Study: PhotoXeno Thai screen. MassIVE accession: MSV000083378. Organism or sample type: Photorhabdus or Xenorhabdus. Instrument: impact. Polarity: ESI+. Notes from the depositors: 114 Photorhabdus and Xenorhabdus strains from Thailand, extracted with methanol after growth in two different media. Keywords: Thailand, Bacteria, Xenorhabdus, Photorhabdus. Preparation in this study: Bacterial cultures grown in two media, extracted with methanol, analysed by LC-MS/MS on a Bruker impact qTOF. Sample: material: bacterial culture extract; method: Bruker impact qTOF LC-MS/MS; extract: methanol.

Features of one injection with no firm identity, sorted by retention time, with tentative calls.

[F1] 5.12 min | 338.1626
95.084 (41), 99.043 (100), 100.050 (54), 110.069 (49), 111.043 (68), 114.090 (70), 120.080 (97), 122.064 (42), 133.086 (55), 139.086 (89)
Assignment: No formula scored well. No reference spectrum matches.

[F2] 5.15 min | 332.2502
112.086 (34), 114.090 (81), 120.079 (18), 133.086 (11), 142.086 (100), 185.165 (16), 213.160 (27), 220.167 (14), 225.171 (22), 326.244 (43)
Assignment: No formula scored well. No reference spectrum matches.

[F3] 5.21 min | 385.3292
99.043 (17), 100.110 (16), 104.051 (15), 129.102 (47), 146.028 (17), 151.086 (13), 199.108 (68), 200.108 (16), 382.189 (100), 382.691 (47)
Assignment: By mass alone: 100.110 C6H14N+. No formula scored well. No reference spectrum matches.

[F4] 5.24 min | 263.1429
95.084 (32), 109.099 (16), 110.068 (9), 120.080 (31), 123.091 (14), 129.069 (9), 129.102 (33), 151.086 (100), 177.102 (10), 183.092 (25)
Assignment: No formula scored well. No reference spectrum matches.

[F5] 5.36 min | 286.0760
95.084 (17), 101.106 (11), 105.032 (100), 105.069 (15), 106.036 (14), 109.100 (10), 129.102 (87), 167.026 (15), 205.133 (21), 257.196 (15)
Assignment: By mass alone: 101.106 C5H13N2+. Tentative formulas, best first: C12H17ClN3OS+ (score 0.11, explains 87%). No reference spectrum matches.

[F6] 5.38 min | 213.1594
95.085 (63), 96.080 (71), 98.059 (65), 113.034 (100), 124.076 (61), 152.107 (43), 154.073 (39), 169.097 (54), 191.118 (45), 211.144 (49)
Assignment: Tentative formulas, best first: C11H21N2O2+ (score 0.25, explains 95%). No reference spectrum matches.

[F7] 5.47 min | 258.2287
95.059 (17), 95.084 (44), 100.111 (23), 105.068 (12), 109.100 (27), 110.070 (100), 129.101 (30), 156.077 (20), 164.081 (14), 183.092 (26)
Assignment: No formula scored well. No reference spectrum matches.

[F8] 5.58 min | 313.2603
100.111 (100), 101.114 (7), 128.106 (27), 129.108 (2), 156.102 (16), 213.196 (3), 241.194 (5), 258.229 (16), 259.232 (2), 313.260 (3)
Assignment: By mass alone: 100.111 C6H14N+. Tentative formulas, best first: C21H33N2+ (score 0.08, explains 32%). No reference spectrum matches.

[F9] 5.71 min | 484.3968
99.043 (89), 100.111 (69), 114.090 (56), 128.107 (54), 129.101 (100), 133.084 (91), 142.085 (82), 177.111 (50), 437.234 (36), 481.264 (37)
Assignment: By mass alone: 100.111 C6H14N+. No formula scored well. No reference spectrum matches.

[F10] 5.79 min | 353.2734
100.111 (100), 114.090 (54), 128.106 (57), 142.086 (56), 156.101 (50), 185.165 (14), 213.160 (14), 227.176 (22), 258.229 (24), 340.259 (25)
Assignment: By mass alone: 100.111 C6H14N+. Tentative formulas, best first: C20H37N2O3+ (score 0.12, explains 86%). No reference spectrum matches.

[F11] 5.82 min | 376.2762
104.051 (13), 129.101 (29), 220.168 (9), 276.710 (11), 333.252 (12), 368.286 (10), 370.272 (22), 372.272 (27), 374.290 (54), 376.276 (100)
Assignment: No formula scored well. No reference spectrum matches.

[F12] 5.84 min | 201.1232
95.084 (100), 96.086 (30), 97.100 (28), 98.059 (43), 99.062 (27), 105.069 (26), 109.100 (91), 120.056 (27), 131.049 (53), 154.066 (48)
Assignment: By mass alone: 97.100 C7H13+. No formula scored well. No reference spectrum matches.

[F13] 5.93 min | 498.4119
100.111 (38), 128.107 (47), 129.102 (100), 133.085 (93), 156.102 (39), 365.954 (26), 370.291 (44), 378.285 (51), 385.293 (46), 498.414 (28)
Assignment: By mass alone: 100.111 C6H14N+. No formula scored well. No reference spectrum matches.

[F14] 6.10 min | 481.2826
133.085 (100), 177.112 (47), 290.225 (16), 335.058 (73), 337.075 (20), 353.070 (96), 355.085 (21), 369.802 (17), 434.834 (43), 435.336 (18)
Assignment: No formula scored well. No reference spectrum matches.

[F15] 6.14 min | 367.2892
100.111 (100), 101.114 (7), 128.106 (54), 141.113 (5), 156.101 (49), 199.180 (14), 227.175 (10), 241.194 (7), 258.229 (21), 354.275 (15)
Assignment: By mass alone: 100.111 C6H14N+. Tentative formulas, best first: C21H39N2O3+ (score 0.12, explains 74%). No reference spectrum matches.

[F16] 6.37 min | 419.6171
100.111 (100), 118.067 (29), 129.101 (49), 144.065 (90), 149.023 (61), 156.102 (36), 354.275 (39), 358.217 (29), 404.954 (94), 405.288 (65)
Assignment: By mass alone: 100.111 C6H14N+. No formula scored well. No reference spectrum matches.

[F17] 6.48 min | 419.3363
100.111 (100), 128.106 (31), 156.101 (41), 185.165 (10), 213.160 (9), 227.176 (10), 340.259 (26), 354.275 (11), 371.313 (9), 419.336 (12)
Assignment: By mass alone: 100.111 C6H14N+. Tentative formulas, best first: C24H43N4O2+ (score 0.20, explains 84%). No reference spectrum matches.

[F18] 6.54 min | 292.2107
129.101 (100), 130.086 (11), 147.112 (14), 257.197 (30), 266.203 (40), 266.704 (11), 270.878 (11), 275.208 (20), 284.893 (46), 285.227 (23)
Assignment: No formula scored well. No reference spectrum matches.

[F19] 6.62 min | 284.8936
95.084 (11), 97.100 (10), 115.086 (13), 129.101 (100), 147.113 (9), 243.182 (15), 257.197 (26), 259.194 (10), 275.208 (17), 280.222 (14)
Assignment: No formula scored well. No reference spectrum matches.

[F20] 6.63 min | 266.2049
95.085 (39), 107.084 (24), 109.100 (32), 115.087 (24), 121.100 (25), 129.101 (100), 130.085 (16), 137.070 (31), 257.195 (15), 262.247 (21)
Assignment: No formula scored well. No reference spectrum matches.

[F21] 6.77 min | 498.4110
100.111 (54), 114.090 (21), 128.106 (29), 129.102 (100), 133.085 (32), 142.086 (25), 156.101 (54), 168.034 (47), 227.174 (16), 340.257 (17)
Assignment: By mass alone: 100.111 C6H14N+. No formula scored well. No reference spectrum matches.

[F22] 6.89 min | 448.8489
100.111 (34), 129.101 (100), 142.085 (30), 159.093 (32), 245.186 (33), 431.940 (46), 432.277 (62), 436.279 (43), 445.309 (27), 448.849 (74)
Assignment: By mass alone: 100.111 C6H14N+. No formula scored well. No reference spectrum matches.

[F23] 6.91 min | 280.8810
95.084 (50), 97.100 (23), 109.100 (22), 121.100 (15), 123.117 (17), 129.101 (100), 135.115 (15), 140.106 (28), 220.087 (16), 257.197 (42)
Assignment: No formula scored well. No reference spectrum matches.

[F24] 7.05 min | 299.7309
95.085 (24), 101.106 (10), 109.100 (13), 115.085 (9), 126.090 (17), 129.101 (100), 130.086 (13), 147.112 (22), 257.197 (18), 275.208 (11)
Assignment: No formula scored well. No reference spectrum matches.

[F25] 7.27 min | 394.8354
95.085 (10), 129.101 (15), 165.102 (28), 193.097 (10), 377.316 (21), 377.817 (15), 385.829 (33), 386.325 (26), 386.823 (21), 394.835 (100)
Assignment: No formula scored well. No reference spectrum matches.

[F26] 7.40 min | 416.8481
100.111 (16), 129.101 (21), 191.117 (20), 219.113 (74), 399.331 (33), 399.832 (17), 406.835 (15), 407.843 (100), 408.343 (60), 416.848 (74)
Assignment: By mass alone: 100.111 C6H14N+. No formula scored well. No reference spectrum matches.

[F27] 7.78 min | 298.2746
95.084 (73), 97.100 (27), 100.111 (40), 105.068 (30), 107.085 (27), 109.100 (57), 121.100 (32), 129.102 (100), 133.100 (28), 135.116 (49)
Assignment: Best ion formula, uncertain: C18H36NO2+. A better scan would help confirm this.
Fragment ions: 95.084 C7H11+; 97.100 C7H13+; 100.111 C6H14N+; 105.068 C8H9+; 107.085 C8H11+; 109.100 C8H13+; 121.100 C9H13+; 133.100 C10H13+; 135.116 C10H15+

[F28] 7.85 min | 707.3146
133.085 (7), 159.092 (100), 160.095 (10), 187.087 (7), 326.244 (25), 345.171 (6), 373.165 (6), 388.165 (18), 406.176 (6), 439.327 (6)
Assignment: Ion C39H43N6O7+, likely [M+H]+ of C39H42N6O7; structure open.
Fragment ions: 159.092 C10H11N2+; 187.087 C11H11N2O+

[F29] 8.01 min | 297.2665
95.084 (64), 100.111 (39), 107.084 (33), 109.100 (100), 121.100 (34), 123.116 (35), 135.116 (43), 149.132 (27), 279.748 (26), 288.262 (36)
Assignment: By mass alone: 100.111 C6H14N+. No formula scored well. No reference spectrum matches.

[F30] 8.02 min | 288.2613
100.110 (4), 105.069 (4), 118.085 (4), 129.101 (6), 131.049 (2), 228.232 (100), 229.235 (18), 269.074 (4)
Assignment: Tentative formulas, best first: C15H34N3O2+ (score 0.10, explains 67%). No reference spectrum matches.
